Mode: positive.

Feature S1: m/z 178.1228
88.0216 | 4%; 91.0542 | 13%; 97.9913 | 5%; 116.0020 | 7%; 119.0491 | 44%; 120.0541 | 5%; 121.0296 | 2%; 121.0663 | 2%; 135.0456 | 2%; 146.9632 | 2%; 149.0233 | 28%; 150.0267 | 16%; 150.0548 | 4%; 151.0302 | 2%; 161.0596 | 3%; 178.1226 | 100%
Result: Composition C11H16NO+; not identified further. This scan alone may not settle the call. Observed at 292 s.

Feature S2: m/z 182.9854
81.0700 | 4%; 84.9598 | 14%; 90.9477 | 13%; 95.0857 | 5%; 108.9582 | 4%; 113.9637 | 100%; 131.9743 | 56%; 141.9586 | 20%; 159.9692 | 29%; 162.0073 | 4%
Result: Likely inorganic or metal-containing ion. Observed at 293 s.

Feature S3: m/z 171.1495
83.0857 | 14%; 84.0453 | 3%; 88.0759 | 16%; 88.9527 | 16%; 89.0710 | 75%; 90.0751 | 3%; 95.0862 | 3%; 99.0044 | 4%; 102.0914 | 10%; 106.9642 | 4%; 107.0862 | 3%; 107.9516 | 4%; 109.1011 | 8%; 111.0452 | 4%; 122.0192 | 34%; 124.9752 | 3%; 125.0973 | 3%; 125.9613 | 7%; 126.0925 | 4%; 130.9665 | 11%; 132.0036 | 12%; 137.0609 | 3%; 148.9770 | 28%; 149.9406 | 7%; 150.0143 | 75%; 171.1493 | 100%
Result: Best ion formula, uncertain: C9H19N2O+. This spectrum alone may not be enough to confirm it. Observed at 294 s.

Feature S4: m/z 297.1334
95.0857 | 4% <C7H11+>; 107.0857 | 4%; 133.0648 | 100% <C9H9O+>; 134.0682 | 10%; 204.9340 | 4%; 232.9281 | 12%; 250.9383 | 11%; 256.2635 | 6%
Result: Likely formula C15H20O6 ([M+H]+, ion C15H21O6+). Observed at 294 s.

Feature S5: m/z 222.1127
91.0552 | 6% <C7H7+>; 93.0709 | 5% <C7H9+>; 113.9637 | 30%; 119.0492 | 21% <C8H7O+>; 131.9743 | 15%; 135.0439 | 6% <C8H7O2+>; 141.9605 | 24%; 149.0234 | 100% <C8H5O3+>; 150.0288 | 5%; 155.9747 | 16%; 156.9828 | 7%; 157.9754 | 3%; 159.9692 | 39%; 163.0390 | 11% <C9H7O3+>; 165.0570 | 5%; 177.0546 | 27% <C10H9O3+>; 177.9566 | 13%; 178.1227 | 20% <C11H16NO+>; 200.9724 | 14%; 222.1127 | 51% <C12H16NO3+ (precursor)>
Result: Composition C12H16NO3+; not identified further. This scan alone may not settle the call. Observed at 295 s.
Candidates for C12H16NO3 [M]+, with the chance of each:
  C[N+](C)(C)CC(=O)c1ccc(C(=O)O)cc1 (in silico) (9%)
  [2-(1,3-benzodioxol-5-yl)-2-oxoethyl]-trimethylazanium, C[N+](C)(C)CC(=O)c1ccc2c(c1)OCO2 (3%)
  none of these (88%)

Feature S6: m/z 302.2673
81.0708 | 7% <C6H9+>; 83.0865 | 6% <C6H11+>; 88.0767 | 7% <C4H10NO+>; 95.0865 | 9% <C7H11+>; 109.1021 | 5% <C8H13+>; 113.0607 | 8% <C6H9O2+>; 118.0864 | 11% <C5H12NO2+>; 120.0670 | 7%; 121.1026 | 7%; 123.1179 | 3%; 130.0875 | 6%; 240.2323 | 100% <C15H30NO+>; 241.2361 | 33%; 256.8843 | 5%; 266.2474 | 11% <C17H32NO+>; 284.2627 | 7%; 285.1888 | 11%; 302.2680 | 59% <C17H36NO3+ (precursor)>
Result: Likely formula C17H35NO3 ([M+H]+, ion C17H36NO3+). This scan alone may not settle the call. Observed at 295 s.

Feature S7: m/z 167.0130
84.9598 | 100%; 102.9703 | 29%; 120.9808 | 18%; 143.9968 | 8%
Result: Likely inorganic or metal-containing ion. Observed at 296 s.

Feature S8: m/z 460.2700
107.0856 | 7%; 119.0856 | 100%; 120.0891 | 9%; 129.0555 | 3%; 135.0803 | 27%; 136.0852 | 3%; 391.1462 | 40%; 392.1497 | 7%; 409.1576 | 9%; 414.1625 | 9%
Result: Small ions: 119.0856 C9H11+, 107.0856 C8H11+. Observed at 299 s.

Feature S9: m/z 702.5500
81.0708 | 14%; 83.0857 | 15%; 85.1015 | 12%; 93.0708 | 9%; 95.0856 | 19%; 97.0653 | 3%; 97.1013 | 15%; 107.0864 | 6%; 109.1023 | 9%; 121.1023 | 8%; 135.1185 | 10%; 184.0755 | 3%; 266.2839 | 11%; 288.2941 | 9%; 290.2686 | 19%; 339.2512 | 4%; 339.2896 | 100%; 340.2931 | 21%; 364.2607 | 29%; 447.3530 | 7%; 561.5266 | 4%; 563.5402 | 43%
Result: Small ions: 121.1023 C9H13+, 109.1023 C8H13+, 107.0864 C8H11+, 97.1013 C7H13+, 95.0856 C7H11+, 93.0708 C7H9+, 85.1015 C6H13+, 83.0857 C6H11+, 81.0708 C6H9+. Observed at 299 s.

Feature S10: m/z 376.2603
99.0447 | 1% <C5H7O2+>; 117.0488 | 1%; 117.0560 | 4%; 126.0558 | 1% <C6H8NO2+>; 206.8180 | 1%; 209.1285 | 6% <C11H17N2O2+>; 218.1317 | 1%; 275.1776 | 2%; 292.2014 | 7% <C16H26N3O2+>; 293.1906 | 8%; 302.1858 | 14% <C17H24N3O2+>; 303.1932 | 3% <C17H25N3O2+•>; 312.3329 | 1%; 317.1752 | 1%; 376.2598 | 100% <C21H34N3O3+ (precursor)>
Result: Tentatively CC(C)(C)C(=O)Nc1cc(NC(=O)C(C)(C)C)cc(NC(=O)C(C)(C)C)c1 (C21H33N3O3, [M+H]+). Likely class: Benzene and substituted derivatives. Observed at 300 s.
Candidates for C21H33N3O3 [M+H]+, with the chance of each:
  CC(C)(C)C(=O)Nc1cc(NC(=O)C(C)(C)C)cc(NC(=O)C(C)(C)C)c1 (67%)
  N-[3,5-bis(2-methylbutanoylamino)phenyl]-2-methylbutanamide, CCC(C)C(=O)Nc1cc(NC(=O)C(C)CC)cc(NC(=O)C(C)CC)c1 (4%)
  none of these (29%)

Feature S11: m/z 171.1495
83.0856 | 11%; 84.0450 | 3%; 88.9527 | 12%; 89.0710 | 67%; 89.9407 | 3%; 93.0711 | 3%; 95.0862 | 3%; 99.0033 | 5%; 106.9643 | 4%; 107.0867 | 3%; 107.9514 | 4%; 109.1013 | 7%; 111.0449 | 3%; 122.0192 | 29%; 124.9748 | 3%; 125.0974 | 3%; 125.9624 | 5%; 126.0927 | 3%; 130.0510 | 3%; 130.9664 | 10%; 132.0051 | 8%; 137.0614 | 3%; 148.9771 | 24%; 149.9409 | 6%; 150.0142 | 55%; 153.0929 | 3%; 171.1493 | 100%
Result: Best ion formula, uncertain: C9H19N2O+. This spectrum alone may not be enough to confirm it. Observed at 300 s.

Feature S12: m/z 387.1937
83.0493 | 15% <C5H7O+>; 101.0597 | 7% <C5H9O2+>; 175.0156 | 65% <C6H8O4P+>; 176.0189 | 5%; 227.0469 | 5% <C10H12O4P+>; 231.0782 | 10% <C10H16O4P+>; 275.0675 | 15% <C11H16O6P+>; 331.1303 | 100% <C15H24O6P+>; 332.1337 | 20%; 387.1933 | 14% <C19H32O6P+ (precursor)>
Result: Best ion formula, uncertain: C19H32O6P+. Observed at 305 s.
Candidates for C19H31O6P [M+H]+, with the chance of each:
  CC(C)(C)c1ccc(OP2(=O)OCC(CO)(CO)CO2)c(C(C)(C)C)c1 (in silico) (18%)
  none of these (82%)

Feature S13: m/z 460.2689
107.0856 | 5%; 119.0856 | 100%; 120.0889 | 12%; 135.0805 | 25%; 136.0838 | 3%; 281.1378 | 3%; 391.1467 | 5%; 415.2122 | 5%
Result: Small ions: 119.0856 C9H11+, 107.0856 C8H11+. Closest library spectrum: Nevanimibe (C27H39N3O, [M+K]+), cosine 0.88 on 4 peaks; too weak to name it. Observed at 306 s.

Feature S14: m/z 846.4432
107.0855 | 5% <C8H11+>; 119.0855 | 100% <C9H11+>; 120.0888 | 10%; 129.0545 | 3%; 135.0804 | 31% <C9H11O+>; 136.0837 | 3%; 281.1377 | 5% <C15H21O5+>; 415.2114 | 16% <C24H31O6+>; 416.2147 | 4%
Result: Best ion formula, uncertain: C48H64NO12+. This ion alone may not settle the call. Observed at 307 s.

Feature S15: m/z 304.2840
85.1013 | 7% <C6H13+>; 86.0602 | 4% <C4H8NO+>; 88.0758 | 5% <C4H10NO+>; 118.0863 | 5% <C5H12NO2+>; 122.0812 | 51% <C4H12NO3+>; 123.0848 | 3%; 256.2633 | 7% <C16H34NO+>; 304.2841 | 100% <C17H38NO3+ (precursor)>
Result: [M+H]+ of C17H37NO3; a weak lead is N,N-bis(2-hydroxyethyl)tridecan-1-amine oxide, CCCCCCCCCCCCC[N+]([O-])(CCO)CCO or something close to it. Likely class: Organonitrogen compounds. Observed at 309 s.
Candidates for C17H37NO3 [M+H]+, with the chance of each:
  N,N-bis(2-hydroxyethyl)tridecan-1-amine oxide, CCCCCCCCCCCCC[N+]([O-])(CCO)CCO (65%)
  none of these (35%)

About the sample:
Listed for the study as a whole: Homo sapiens, Propionibacterium acnes
MS platform: Q Exactive
Study design: Hair follicle extracts were analysed to detect propimycin, a cyclic peptide potentially produced by Propionibacterium acnes in skin pores. Untargeted LC-MS was combined with targeted analysis. Samples include patient follicle extracts, colony samples, blanks and standards.
Preparation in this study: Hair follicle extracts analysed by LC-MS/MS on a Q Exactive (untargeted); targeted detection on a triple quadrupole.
Data set: hair follicles propimycin detection
